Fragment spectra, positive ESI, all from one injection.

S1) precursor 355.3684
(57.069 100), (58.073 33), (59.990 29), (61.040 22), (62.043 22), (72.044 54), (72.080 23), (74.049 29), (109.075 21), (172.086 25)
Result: Ion formula C22H47N2O+; adduct and structure open. This scan alone may not settle the call. Retention time: 504 s.

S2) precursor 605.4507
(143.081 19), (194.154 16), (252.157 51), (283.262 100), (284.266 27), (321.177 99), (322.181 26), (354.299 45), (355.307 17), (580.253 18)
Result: Small ions: 143.081 C6H11N2O2+. Formula: undetermined. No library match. Retention time: 480 s.

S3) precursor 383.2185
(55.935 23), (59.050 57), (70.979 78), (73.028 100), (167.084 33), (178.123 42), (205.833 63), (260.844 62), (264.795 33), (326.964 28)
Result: Ion formula probably C22H32NaO4+. This scan alone may not settle the call. Some main peaks are unassigned, so the spectrum may be mixed. Retention time: 150 s.

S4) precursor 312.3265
(57.069 10) C4H9+, (85.100 3) C6H13+, (88.076 4) C4H10NO+, (144.138 13) C8H18NO+, (187.111 8), (199.112 3), (225.163 2), (256.264 2) C16H34NO+ (C4H8 lost), (297.181 2), (312.326 100) C20H42NO+ (precursor)
Result: Ion formula probably C20H42NO+. Retention time: 466 s.
Structure candidates for C20H41NO [M+H]+, most likely first: N-dodecyloctanamide, CCCCCCCCCCCCNC(=O)CCCCCCC (0.07); Icosanamide, CCCCCCCCCCCCCCCCCCCC(N)=O (0.05); something else (0.88)

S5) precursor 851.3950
(165.104 4), (200.129 9), (361.266 3), (437.145 9) C21H25O10+, (437.194 100), (438.196 51), (439.195 10), (765.480 3), (772.813 3), (794.364 5)
Result: Ion formula probably C48H60NaO12+. Retention time: 95 s.

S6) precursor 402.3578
(55.055 31) C4H7+, (57.070 100) C4H9+, (67.055 23) C5H7+, (69.070 24) C5H9+, (71.087 34), (81.069 31) C6H9+, (85.101 35) C6H13+, (97.100 19) C7H13+, (283.262 66) C18H35O2+, (284.266 30)
Result: Ion formula probably C23H48NO4+. Retention time: 135 s.

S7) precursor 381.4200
(55.017 14), (57.070 100) C4H9+, (71.085 35) C5H11+, (116.070 21), (130.158 21), (141.970 11), (170.943 11), (213.232 78) C13H29N2+, (214.234 11), (381.419 63) C25H53N2+ (precursor)
Result: Ion formula probably C25H53N2+. This scan alone may not settle the call. Retention time: 348 s.

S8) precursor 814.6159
(57.070 10) C4H9+, (69.070 19) C5H9+, (83.086 9) C6H11+, (86.094 6), (184.072 12) C10H11NNaO+, (637.520 9), (655.525 8), (755.542 100) C44H76NaO8+ (C3H9N lost), (756.545 62), (757.551 15)
Result: Ion formula probably C47H85NNaO8+. Retention time: 508 s.

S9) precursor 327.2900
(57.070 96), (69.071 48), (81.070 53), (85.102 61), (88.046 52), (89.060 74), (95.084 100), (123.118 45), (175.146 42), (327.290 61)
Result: Ion formula probably C20H39O3+. Retention time: 420 s.

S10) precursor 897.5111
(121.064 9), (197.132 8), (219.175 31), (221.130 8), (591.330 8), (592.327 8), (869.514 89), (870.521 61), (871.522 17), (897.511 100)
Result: Losses from the precursor: CO to 869.514. Formula: undetermined. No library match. Retention time: 499 s.

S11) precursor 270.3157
(57.070 100) C4H9+, (71.086 61) C5H11+, (72.080 13) C4H10N+, (83.086 10) C6H11+, (85.101 30) C6H13+, (86.103 12), (227.015 17), (227.181 11), (229.106 12), (270.317 17) C18H40N+ (precursor)
Result: Ion formula C18H40N+; adduct and structure open. This scan alone may not settle the call. Retention time: 215 s.

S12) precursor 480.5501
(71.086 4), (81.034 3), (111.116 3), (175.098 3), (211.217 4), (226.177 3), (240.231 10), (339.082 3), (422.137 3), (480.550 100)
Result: Ion formula probably C33H70N+. Retention time: 509 s.

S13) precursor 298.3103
(57.071 7), (62.061 4) C2H8NO+, (70.065 16) C4H8N+, (72.080 5) C4H10N+, (88.076 25) C4H10NO+, (102.092 16) C5H12NO+, (110.103 5), (159.116 5), (244.260 11), (298.311 100) C19H40NO+ (precursor)
Result: C19H40NO+; most likely C19H39NO as [M+H]+. No structure assigned. Retention time: 63 s.

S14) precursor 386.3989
(70.065 34) C4H8N+, (88.076 100) C4H10NO+, (89.059 27), (89.077 18), (106.086 26) C4H12NO2+, (174.136 21), (233.068 18), (292.199 15), (299.070 20), (303.177 27)
Result: C24H52NO2+; most likely C24H51NO2 as [M+H]+. No structure assigned. Retention time: 281 s.
Structure candidates for C24H51NO2 [M+H]+, most likely first: 2-[2-hydroxyethyl(icosyl)amino]ethanol, CCCCCCCCCCCCCCCCCCCCN(CCO)CCO (0.37); something else (0.63)

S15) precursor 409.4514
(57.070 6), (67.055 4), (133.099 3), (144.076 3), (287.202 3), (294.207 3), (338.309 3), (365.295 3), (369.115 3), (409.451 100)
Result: Small ions: 144.076 C5H10N3O2+, 67.055 C5H7+, 57.070 C4H9+. Formula: undetermined. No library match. Retention time: 393 s.

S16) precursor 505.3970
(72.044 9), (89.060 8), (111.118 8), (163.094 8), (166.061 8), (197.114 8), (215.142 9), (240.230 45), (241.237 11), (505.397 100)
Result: Small ions: 89.060 C4H9O2+, 72.044 C3H6NO+. Often a marker: 89.060 (polyethylene glycol unit); isomers are possible. Formula: undetermined. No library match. Retention time: 385 s.

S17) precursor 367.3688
(57.069 11) C4H9+, (69.070 10) C5H9+, (83.086 15), (133.085 11), (156.175 100) C10H22N+, (184.205 27) C12H26N+, (186.222 20) C12H28N+, (275.143 10), (280.128 13), (367.367 27) C23H47N2O+ (precursor)
Result: Ion formula probably C23H47N2O+. Retention time: 496 s.

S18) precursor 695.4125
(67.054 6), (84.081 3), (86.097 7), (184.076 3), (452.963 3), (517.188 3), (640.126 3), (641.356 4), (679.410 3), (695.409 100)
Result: Small ions: 86.097 C5H12N+, 84.081 C5H10N+, 67.054 C5H7+. Often a marker: 84.081 (lysine or pipecolate immonium); isomers are possible. Formula: undetermined. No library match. Retention time: 381 s.

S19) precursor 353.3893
(55.055 24) C4H7+, (57.070 58) C4H9+, (67.054 23) C5H7+, (74.097 41) C4H12N+, (101.108 99) C5H13N2+, (130.160 66) C8H20N+, (131.159 18), (157.171 52), (297.327 36) C19H41N2+ (C4H8 lost), (353.387 100) C23H49N2+ (precursor)
Result: Ion formula probably C23H49N2+. This ion alone may not settle the call. Retention time: 284 s.

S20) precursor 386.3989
(57.070 7) C4H9+, (74.060 100) C3H8NO+, (75.064 11), (89.061 14), (115.086 4), (134.088 4), (146.116 6), (298.307 5), (327.228 5), (386.398 9) C24H52NO2+ (precursor)
Result: Ion formula probably C24H52NO2+. Retention time: 353 s.

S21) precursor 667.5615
(70.065 38) C4H8N+, (115.086 100) C5H11N2O+, (116.071 10) C5H10NO2+, (116.090 7), (133.096 6), (159.076 9) C6H11N2O3+, (333.287 7), (351.301 7) C21H39N2O2+, (352.287 9), (369.315 4)
Result: C39H75N2O6+; most likely C39H74N2O6 as [M+H]+. No structure assigned. Retention time: 427 s.
Structure candidates for C39H74N2O6 [M+H]+, most likely first: CCCCCCC=CCCCCCCCC(O)CC(=O)OC(CCCCCCCCCCCCC)CC(=O)NC(CCCN)C(=O)O (in silico) (0.11); something else (0.89)

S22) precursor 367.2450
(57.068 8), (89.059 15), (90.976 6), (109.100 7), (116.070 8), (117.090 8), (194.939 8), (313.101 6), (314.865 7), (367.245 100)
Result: Ion formula probably C19H36NaO5+. Retention time: 148 s.

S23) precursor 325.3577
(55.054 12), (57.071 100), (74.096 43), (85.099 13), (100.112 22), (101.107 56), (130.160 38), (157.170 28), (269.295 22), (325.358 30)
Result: Losses from the precursor: C4H8 to 269.295. Small ions: 157.170 C9H21N2+, 130.160 C8H20N+, 101.107 C5H13N2+, 100.112 C6H14N+, 74.096 C4H12N+, 55.054 C4H7+. Formula: undetermined. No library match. Retention time: 210 s.

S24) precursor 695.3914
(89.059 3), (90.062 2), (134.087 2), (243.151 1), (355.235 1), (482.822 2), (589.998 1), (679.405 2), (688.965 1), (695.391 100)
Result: Ion formula probably C39H60KO8+. This ion alone may not settle the call. Retention time: 404 s.

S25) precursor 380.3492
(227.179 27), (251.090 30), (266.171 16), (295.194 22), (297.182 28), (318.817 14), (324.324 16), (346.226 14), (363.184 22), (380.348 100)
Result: Ion formula probably C22H47NNaO2+. This ion alone may not settle the call. Some main peaks are unassigned, so the spectrum may be mixed. Retention time: 197 s.

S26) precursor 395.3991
(58.065 32) C3H8N+, (84.081 100) C5H10N+, (123.116 43) C9H15+, (124.120 19), (135.079 7) C9H11O+, (213.056 8), (322.308 29) C21H40NO+ (C4H11N lost), (378.373 9) C25H48NO+ (NH3 lost), (379.375 9), (395.398 67) C25H51N2O+ (precursor)
Result: [M+H]+ of C25H50N2O; a weak lead is N-(2,2,6,6-tetramethylpiperidin-4-yl)hexadecanamide, CCCCCCCCCCCCCCCC(=O)NC1CC(C)(C)NC(C)(C)C1 or something close to it. Retention time: 127 s.
Structure candidates for C25H50N2O [M+H]+, most likely first: N-(2,2,6,6-tetramethylpiperidin-4-yl)hexadecanamide, CCCCCCCCCCCCCCCC(=O)NC1CC(C)(C)NC(C)(C)C1 (0.67); something else (0.33)

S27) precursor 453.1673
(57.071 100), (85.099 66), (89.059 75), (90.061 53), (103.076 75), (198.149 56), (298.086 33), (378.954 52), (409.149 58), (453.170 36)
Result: Small ions: 103.076 C5H11O2+, 89.059 C4H9O2+. Often a marker: 89.059 (polyethylene glycol unit); isomers are possible. Formula: undetermined. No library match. Retention time: 293 s.

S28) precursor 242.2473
(57.070 100) C4H9+, (70.065 42) C4H8N+, (84.937 33), (88.076 61) C4H10NO+, (89.079 29), (168.869 14), (188.105 14), (203.125 16), (215.078 14), (242.249 35) C15H32NO+ (precursor)
Result: C15H32NO+; most likely C15H31NO as [M+H]+. No structure assigned. Retention time: 340 s.

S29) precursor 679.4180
(73.028 1) C3H5O2+, (89.060 1), (90.978 1) C3NaO2+, (113.059 1) C6H9O2+, (134.108 1) C10H14+•, (219.175 1) C15H23O+, (301.175 1), (302.182 1), (401.230 1), (679.418 100) C39H60NaO8+ (precursor)
Result: Ion formula probably C39H60NaO8+. Retention time: 405 s.
Structure candidates for C39H60O8 [M+Na]+, most likely first: CC(C)(C)c1cc(CCC(=O)OCC(CO)(CO)COC(=O)CCc2cc(C(C)(C)C)c(O)c(C(C)(C)C)c2)cc(C(C)(C)C)c1O (0.22); something else (0.78)

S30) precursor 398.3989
(57.071 8), (69.069 9), (74.060 100) C3H8NO+, (75.063 14), (89.059 13), (103.041 13), (111.115 13), (256.928 8), (271.150 11), (398.398 19) C25H52NO2+ (precursor)
Result: Ion formula probably C25H52NO2+. Retention time: 334 s.

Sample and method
Species: Tunicata
MS platform: 6545 Q-TOF LC/MS
Preparation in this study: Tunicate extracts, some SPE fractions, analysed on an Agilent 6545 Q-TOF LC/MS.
Material: tunicate
Method: Agilent 6545 Q-TOF LC/MS
Dataset: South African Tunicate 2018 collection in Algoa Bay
